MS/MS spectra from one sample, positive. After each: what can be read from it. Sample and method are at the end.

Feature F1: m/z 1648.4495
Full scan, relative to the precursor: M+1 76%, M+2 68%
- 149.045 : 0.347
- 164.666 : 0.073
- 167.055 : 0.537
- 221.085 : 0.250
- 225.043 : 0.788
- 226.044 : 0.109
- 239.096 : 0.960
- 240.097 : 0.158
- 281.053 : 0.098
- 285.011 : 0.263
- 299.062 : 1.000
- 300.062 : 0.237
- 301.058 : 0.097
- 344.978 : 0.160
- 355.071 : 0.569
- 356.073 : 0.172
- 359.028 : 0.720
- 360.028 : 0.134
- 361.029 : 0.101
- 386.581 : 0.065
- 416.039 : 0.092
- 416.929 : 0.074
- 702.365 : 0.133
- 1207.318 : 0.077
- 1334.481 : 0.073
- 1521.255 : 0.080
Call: Likely siloxane background ion. (p = 0.95). tR 1131 s.

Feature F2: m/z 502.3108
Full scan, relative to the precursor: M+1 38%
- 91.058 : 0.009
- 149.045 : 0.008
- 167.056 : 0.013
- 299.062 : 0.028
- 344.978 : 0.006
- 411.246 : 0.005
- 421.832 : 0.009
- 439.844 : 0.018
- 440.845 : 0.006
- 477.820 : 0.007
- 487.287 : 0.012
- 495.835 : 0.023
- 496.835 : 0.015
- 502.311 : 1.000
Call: Likely siloxane background ion. (p = 0.95). tR 1146 s.

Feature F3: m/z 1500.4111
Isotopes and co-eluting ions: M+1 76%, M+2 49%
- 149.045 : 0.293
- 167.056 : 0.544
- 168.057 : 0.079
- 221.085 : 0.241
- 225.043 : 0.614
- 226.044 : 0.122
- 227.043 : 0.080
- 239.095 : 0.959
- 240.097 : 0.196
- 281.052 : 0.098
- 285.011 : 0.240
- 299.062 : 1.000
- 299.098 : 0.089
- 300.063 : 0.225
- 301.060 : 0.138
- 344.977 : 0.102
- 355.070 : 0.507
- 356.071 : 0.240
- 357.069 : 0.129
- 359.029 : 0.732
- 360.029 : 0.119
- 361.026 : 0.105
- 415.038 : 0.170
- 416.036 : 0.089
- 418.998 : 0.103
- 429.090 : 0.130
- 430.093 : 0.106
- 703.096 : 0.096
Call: Likely siloxane background ion. (p = 0.95). tR 1153 s.

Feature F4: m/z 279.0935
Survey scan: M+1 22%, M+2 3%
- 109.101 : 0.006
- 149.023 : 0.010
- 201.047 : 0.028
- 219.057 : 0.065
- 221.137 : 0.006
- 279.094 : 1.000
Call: Best structure, with high confidence: Triphenylphosphine oxide, O=P(c1ccccc1)(c1ccccc1)c1ccccc1 (C18H15OP, [M+H]+). tR 1161 s.

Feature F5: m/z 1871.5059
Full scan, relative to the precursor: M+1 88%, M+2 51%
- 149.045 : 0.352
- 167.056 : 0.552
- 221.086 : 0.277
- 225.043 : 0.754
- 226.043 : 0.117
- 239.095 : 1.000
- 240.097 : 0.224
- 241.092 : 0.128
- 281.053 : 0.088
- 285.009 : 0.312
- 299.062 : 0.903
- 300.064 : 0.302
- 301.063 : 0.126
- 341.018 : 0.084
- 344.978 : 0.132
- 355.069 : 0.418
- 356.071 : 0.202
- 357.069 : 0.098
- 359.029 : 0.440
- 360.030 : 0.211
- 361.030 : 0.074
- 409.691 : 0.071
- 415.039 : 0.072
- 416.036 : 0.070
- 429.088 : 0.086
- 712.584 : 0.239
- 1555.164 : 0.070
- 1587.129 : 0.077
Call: Likely siloxane background ion. (p = 0.95). tR 1162 s.

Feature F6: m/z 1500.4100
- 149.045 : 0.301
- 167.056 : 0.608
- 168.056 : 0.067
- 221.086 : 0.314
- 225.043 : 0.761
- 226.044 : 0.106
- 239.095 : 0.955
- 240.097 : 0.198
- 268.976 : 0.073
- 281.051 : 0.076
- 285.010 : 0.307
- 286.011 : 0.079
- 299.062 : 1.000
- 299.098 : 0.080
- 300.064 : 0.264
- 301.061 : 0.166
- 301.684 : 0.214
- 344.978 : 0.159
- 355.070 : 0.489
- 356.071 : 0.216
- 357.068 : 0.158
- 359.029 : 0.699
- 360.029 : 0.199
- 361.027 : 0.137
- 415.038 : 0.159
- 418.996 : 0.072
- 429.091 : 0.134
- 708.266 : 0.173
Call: Likely siloxane background ion. (p = 0.95). tR 1165 s.

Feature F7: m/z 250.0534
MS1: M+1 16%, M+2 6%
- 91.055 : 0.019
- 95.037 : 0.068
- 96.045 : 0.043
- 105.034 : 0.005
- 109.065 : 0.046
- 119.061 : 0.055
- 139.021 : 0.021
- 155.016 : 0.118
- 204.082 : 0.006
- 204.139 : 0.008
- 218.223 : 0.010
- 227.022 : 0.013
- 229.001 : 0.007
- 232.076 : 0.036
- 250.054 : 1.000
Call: Small ions: 109.065 C7H9O+, 96.045 C5H6NO+, 91.055 C7H7+. No formula scored well. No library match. tR 1165 s.

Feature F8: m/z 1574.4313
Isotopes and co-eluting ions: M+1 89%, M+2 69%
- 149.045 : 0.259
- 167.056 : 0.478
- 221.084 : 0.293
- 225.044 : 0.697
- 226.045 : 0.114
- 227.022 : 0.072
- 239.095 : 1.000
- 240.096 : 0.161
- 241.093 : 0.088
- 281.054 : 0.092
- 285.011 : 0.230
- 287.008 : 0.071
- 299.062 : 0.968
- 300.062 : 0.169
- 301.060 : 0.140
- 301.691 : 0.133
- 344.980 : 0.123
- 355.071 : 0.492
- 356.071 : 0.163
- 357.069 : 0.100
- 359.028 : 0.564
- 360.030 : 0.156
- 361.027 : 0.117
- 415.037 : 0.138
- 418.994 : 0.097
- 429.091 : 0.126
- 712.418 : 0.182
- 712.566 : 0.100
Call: Likely siloxane background ion. (p = 0.95). tR 1167 s.

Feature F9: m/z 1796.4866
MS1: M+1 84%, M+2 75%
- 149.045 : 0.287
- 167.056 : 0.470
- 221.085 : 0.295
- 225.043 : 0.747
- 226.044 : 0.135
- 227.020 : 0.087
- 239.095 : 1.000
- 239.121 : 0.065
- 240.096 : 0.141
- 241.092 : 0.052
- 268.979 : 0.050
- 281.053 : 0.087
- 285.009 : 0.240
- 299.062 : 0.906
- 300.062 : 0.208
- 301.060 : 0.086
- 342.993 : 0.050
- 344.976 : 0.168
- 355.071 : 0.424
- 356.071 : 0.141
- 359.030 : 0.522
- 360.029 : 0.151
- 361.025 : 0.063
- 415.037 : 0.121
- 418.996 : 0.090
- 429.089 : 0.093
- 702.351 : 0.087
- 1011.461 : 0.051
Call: Likely siloxane background ion. (p = 0.95). tR 1167 s.

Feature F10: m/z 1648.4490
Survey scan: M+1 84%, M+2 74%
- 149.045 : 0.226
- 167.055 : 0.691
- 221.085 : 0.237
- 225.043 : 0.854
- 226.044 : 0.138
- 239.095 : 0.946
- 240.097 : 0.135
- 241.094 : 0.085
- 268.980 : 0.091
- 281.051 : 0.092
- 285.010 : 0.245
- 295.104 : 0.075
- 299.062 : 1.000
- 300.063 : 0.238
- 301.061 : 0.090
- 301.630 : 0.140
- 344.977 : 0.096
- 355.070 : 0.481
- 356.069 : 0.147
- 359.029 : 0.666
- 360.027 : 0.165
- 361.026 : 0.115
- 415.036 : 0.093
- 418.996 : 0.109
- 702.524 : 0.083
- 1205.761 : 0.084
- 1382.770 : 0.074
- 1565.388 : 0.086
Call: Likely siloxane background ion. (p = 0.95). tR 1180 s.

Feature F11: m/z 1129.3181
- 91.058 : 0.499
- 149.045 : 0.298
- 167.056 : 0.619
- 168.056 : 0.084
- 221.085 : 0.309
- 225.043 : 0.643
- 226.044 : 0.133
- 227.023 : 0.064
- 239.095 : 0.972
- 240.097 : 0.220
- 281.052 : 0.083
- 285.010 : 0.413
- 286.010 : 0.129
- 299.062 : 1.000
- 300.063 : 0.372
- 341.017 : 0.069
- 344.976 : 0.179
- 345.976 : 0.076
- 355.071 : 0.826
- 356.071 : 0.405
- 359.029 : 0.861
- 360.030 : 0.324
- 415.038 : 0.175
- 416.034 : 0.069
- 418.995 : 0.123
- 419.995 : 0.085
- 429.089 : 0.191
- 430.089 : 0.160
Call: Likely siloxane background ion. (p = 0.95). tR 1186 s.

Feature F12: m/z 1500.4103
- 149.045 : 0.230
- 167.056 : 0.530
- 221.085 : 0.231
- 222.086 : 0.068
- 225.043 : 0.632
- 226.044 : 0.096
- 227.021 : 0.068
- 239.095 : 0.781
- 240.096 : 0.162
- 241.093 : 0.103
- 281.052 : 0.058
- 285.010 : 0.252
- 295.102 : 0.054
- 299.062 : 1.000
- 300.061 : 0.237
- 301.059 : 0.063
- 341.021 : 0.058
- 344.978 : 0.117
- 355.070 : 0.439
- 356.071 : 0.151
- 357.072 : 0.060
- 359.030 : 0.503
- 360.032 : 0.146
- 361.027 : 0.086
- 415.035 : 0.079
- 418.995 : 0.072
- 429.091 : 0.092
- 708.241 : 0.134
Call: Likely siloxane background ion. (p = 0.95). tR 1189 s.

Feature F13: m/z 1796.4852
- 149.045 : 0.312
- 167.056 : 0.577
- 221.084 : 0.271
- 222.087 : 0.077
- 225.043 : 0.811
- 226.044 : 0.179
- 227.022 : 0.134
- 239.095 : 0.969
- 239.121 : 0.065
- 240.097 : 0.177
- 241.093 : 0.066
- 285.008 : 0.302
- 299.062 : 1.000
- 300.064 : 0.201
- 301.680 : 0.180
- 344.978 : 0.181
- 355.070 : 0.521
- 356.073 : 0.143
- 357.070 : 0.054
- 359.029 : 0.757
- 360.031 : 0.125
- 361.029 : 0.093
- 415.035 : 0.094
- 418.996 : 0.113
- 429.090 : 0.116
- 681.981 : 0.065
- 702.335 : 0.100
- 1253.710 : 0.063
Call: Likely siloxane background ion. (p = 0.95). tR 1190 s.

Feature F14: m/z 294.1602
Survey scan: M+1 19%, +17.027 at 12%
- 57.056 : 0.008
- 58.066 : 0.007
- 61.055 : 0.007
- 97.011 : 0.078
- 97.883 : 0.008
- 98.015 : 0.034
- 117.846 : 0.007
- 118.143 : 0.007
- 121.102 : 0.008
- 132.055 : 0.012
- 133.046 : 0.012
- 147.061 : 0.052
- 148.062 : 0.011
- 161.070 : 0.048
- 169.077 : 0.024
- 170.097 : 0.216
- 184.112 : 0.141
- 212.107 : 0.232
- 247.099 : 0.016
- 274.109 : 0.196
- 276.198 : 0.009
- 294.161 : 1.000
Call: Tentatively ondansetron, Cc1nccn1CC1CCc2c(c3ccccc3n2C)C1=O (C18H19N3O, [M+H]+). (p = 0.51). tR 1192 s.
Assigned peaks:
- 294.161 precursor
- 212.107 C14H14NO+ (C4H6N2 lost)
- 184.112 C13H14N+ (C5H6N2O lost)
- 170.097 C12H12N+ (C6H8N2O lost)
- 169.077 C11H9N2+ (C7H11NO lost)
- 132.055 C7H6N3+ (C11H14O lost)
Ranked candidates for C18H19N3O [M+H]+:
- ondansetron, Cc1nccn1CC1CCc2c(c3ccccc3n2C)C1=O, p=0.51
- Cc1nccn1CC1(C)CCC(=O)c2c1[nH]c1ccccc21, p=0.04
- something else, p=0.45

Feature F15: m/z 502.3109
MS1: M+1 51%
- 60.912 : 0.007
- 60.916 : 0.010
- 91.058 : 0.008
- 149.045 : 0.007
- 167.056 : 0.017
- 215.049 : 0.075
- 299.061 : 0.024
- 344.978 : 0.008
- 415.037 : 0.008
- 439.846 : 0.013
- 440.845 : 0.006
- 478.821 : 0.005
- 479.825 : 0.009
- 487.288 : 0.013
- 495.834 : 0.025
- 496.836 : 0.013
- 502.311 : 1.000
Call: Likely siloxane background ion. A better scan would help confirm this. (p = 0.93). tR 1193 s.

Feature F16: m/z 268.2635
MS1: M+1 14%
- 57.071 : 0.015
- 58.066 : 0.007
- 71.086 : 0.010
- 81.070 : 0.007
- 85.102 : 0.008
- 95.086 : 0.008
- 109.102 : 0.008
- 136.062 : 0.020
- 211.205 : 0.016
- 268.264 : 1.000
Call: Composition C17H34NO+; not identified further. (p = 1.00). tR 1194 s.
Assigned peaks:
- 268.264 precursor
- 109.102 C8H13+ (C9H21NO lost)
- 95.086 C7H11+ (C10H23NO lost)
- 85.102 C6H13+ (C11H21NO lost)
- 81.070 C6H9+ (C11H25NO lost)
- 71.086 C5H11+ (C12H23NO lost)
- 58.066 C3H8N+
- 57.071 C4H9+

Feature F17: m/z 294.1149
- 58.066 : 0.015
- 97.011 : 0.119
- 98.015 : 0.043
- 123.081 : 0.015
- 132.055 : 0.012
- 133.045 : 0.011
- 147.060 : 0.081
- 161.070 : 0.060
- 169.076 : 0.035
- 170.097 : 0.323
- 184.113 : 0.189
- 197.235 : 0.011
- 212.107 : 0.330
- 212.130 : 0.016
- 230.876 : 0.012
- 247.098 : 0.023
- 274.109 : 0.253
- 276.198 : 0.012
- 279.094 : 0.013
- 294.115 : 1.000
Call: Neutral losses: HF to 274.109. Small ions: 170.097 C12H12N+. No formula scored well. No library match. The spectrum may be mixed. tR 1195 s.

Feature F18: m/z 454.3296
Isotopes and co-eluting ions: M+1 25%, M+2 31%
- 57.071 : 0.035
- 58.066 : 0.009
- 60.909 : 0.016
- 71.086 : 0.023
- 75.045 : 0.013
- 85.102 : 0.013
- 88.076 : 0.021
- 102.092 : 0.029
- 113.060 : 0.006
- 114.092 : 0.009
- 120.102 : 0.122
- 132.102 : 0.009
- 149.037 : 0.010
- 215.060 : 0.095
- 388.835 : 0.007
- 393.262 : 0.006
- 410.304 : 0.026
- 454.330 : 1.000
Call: Small ions: 120.102 C5H14NO2+, 114.092 C6H12NO+, 102.092 C5H12NO+, 88.076 C4H10NO+, 85.102 C6H13+, 75.045 C3H7O2+, 71.086 C5H11+, 58.066 C3H8N+, 57.071 C4H9+. No formula scored well. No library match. tR 1198 s.

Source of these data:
Sample origin: Danio rerio
Acquired on: Thermo Q Exactive HF-X Orbitrap
Sample metadata: material: muscle; genotype: wild type; method: reversed phase C18, positive/negative switching, lipidomics; time: 4 weeks; chromatography: Reversed phase; ACQUITY UPLC BEH C18 (100 x 2.1mm,1.7um)
Data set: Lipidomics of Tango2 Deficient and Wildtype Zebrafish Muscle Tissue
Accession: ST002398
